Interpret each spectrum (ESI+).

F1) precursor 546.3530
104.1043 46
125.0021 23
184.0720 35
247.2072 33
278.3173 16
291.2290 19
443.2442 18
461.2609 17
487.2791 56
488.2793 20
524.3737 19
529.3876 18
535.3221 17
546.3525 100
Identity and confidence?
A weak lead: LPC 18:0 or its isomer PC O-18:0, C26H54NO7P, [M+Na]+. It comes off at 5.4 min.

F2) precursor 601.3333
155.0102 7 C3H8O5P+
206.9688 4 C5H4O7P+
257.0478 4
317.0706 7
335.0617 9
341.3052 100 C21H41O3+
342.3079 12
343.3152 5
495.2796 4
548.6453 5
565.2996 9
583.3251 22 C27H52O11P+ (H2O lost)
598.3187 4
Annotation?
Likely the lipid LPI 18:0 (C27H53O12P, [M+H]+). (p = 0.74). It comes off at 5.4 min.

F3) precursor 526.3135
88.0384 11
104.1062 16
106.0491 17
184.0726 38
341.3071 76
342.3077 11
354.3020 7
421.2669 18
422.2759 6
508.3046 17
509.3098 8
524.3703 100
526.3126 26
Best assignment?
Ion formula C24H49NO9P+; adduct and structure open. It comes off at 5.4 min.

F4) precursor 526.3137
86.0940 5
88.0388 6 C3H6NO2+
104.1083 7
106.0502 21 C3H8NO3+
184.0724 69 C5H15NO4P+
341.3049 100 C21H41O3+
342.3053 11
354.2998 10 C21H40NO3+
421.2701 17 C21H42O6P+
422.2755 6
506.3565 7
508.3054 27
524.3697 88
526.3150 43 precursor
Identity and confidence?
Likely the lipid LPS 18:0 (C24H48NO9P, [M+H]+). (p = 0.88). It comes off at 5.4 min.

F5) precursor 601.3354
109.0267 5
109.1036 7
155.0128 14
184.0740 5
261.0358 5 C6H14O9P+
341.3040 100 C21H41O3+
342.3056 16
383.3443 5
421.2672 8
467.2513 4
505.7234 4
565.3327 7
571.4780 4
583.3238 25 C27H52O11P+ (H2O lost)
What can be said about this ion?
Likely the lipid LPI 18:0 (C27H53O12P, [M+H]+). (p = 0.74). It comes off at 5.4 min.

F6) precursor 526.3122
88.0373 8
104.1034 8
106.0485 23
124.9974 8
155.0117 9
184.0735 46 C5H15NO4P+
261.2574 9 C19H33+
341.3039 100 C21H41O3+
342.3022 17
354.3025 10
355.3026 10
421.2716 7 C21H42O6P+
524.3701 62
526.3135 35 precursor
Identity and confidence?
Likely the lipid LPS 18:0 (C24H48NO9P, [M+H]+). (p = 0.86). It comes off at 5.4 min.

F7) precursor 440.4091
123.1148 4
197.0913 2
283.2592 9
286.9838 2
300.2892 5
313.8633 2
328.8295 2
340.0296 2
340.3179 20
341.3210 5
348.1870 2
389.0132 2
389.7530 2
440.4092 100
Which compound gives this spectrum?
Ion formula probably C27H54NO3+. It comes off at 5.5 min.

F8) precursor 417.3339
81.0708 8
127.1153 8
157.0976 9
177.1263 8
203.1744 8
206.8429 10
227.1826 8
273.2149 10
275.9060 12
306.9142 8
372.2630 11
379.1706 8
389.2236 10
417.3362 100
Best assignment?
Ion formula probably C27H45O3+. The call may need more than this one scan. It comes off at 5.5 min.

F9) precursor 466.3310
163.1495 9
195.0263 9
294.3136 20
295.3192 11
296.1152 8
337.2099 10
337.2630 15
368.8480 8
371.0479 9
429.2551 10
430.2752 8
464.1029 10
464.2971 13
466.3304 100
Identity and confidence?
Ion formula probably C23H49NO6P+. A better scan would help confirm this. It comes off at 5.6 min.

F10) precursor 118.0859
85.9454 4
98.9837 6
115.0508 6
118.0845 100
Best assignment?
Ion formula C5H12NO2+; adduct and structure open. It comes off at 5.8 min.

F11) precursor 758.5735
124.9991 6 C2H6O4P+
184.0733 100 C5H15NO4P+
185.0742 7
212.1470 4
356.8133 5
404.0246 5
636.8891 5
755.5598 4
756.5433 6
758.5677 41 precursor
What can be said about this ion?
A weak lead: PC 34:2, C42H80NO8P, [M+H]+. A better scan would help confirm this. (p = 0.58). It comes off at 5.8 min.

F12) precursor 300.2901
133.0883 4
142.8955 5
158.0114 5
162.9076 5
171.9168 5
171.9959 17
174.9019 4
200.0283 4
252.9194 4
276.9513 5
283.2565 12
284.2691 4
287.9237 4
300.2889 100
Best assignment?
Ion formula probably C18H38NO2+. It comes off at 5.9 min.

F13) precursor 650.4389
124.9996 4 C2H6O4P+
184.0726 100 C5H15NO4P+
185.0733 6
446.5257 4
650.4444 30 precursor
What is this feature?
A weak lead: PC 25:1;O, C33H64NO9P, [M+H]+. A better scan would help confirm this. (p = 0.69). It comes off at 5.9 min.

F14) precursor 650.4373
124.9984 4
184.0726 100 C5H15NO4P+
185.0605 5
650.4408 63 precursor
What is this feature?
Likely the lipid PC 25:1;O (C33H64NO9P, [M+H]+). (p = 0.74). It comes off at 6.0 min.

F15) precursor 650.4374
125.0000 8 C2H6O4P+
184.0719 100 C5H15NO4P+
650.4368 83 precursor
Which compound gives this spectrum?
Likely the lipid PC 25:1;O (C33H64NO9P, [M+H]+). (p = 0.74). It comes off at 6.0 min.

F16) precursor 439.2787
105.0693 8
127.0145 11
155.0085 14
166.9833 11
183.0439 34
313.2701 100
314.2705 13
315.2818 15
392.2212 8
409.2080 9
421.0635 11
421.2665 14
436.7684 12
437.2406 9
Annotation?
Ion formula probably C21H44O7P+. A better scan would help confirm this. It comes off at 6.1 min.

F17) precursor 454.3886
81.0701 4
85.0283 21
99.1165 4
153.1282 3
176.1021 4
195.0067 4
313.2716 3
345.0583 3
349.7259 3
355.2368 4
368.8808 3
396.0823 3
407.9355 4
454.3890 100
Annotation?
Ion formula probably C27H52NO4+. It comes off at 6.1 min.

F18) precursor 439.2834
83.0218 8
98.9840 8 H4O4P+
109.1007 9 C8H13+
127.0152 16 C2H8O4P+
154.9867 8
155.0085 36
164.9803 8
183.0413 96 C5H12O5P+
201.0495 28
313.2740 100 C19H37O3+
402.1912 9
406.2173 12
421.2095 9
421.2708 37 C21H42O6P+ (H2O lost)
Which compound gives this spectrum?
Ion formula probably C21H44O7P+. A better scan would help confirm this. (p = 0.72). It comes off at 6.1 min.
Ranked candidates for C21H43O7P [M+H]+: 0.27 CCCCCCCCCCCCCCCC(=O)OCC(O)COP(=O)(O)OCC | 0.11 CCCCCCCCCCCCCCCC(=O)OCC(O)COP(=O)(OC)OC | 0.62 something else

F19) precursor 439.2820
88.0393 7
175.8743 9
182.9621 8
183.0402 43 C5H12O5P+
201.0485 21
239.1341 13
311.1888 9
313.2741 100 C19H37O3+
325.2592 9
329.8249 10
393.2384 7 C19H38O6P+ (C2H6O lost)
402.2867 8
421.2760 50
437.2676 13
Identity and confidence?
Likely formula C21H43O7P ([M+H]+, ion C21H44O7P+). Likely class: Glycerophospholipids. (p = 0.74). It comes off at 6.1 min.
Ranked candidates for C21H43O7P [M+H]+: 0.43 CCCCCCCCCCCCCCCC(=O)OCC(O)COP(=O)(O)OCC | 0.17 CCCCCCCCCCCCCCCC(=O)OCC(O)COP(=O)(OC)OC | 0.40 something else

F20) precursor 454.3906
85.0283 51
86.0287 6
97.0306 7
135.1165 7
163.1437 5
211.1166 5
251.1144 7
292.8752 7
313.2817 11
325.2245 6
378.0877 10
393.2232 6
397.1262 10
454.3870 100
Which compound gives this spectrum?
Ion formula probably C27H52NO4+. A better scan would help confirm this. It comes off at 6.2 min.

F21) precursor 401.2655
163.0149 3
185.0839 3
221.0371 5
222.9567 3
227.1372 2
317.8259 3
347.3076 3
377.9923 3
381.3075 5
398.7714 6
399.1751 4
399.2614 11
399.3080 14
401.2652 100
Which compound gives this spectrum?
Ion formula probably C23H38NaO4+. Another ion of the same compound would help confirm this. It comes off at 6.2 min.

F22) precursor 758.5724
125.0012 11
184.0724 100 C5H15NO4P+
185.0768 6
756.5073 4
758.5645 39 precursor
Annotation?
A weak lead: PC 34:2, C42H80NO8P, [M+H]+. A better scan would help confirm this. (p = 0.68). It comes off at 6.3 min.

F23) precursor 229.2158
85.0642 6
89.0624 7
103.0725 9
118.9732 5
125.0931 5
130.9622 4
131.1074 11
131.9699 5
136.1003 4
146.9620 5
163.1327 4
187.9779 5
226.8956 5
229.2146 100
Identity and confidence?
Ion formula probably C14H29O2+. It comes off at 6.4 min.

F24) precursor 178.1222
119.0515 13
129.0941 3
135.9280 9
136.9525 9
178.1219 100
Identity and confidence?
Ion formula probably C11H16NO+. It comes off at 6.4 min.

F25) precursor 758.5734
184.0734 100 C5H15NO4P+
577.5154 4 C37H69O4+
758.5657 33 precursor
What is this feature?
A weak lead: PC 34:2, C42H80NO8P, [M+H]+. A better scan would help confirm this. (p = 0.66). It comes off at 6.5 min.

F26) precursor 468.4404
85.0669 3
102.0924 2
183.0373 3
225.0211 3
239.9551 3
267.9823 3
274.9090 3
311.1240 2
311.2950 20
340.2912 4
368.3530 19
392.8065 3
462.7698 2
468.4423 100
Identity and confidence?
Ion formula C29H58NO3+; adduct and structure open. It comes off at 6.6 min.

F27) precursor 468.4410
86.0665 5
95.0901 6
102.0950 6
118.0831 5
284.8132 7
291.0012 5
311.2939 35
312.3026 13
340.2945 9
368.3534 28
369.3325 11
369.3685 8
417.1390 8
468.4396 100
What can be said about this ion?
Ion formula C29H58NO3+; adduct and structure open. It comes off at 6.6 min.

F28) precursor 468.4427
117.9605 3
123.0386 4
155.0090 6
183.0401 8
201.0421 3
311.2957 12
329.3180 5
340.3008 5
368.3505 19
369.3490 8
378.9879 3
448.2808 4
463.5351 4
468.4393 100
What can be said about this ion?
Ion formula C29H58NO3+; adduct and structure open. A better scan would help confirm this. It comes off at 6.6 min.

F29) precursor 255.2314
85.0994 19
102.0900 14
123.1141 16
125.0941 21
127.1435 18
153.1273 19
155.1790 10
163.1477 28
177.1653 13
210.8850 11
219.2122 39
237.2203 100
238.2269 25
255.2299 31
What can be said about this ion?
Ion formula C16H31O2+; adduct and structure open. It comes off at 6.7 min.

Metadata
Sample origin: Mus musculus
Instrument: Bruker impact HD (Q-TOF)
Preparation in this study: Tissue and biofluid extracts analysed by LC-MS/MS on a Bruker impact HD Q-TOF.
This injection: time: embryonic day 17.5
Data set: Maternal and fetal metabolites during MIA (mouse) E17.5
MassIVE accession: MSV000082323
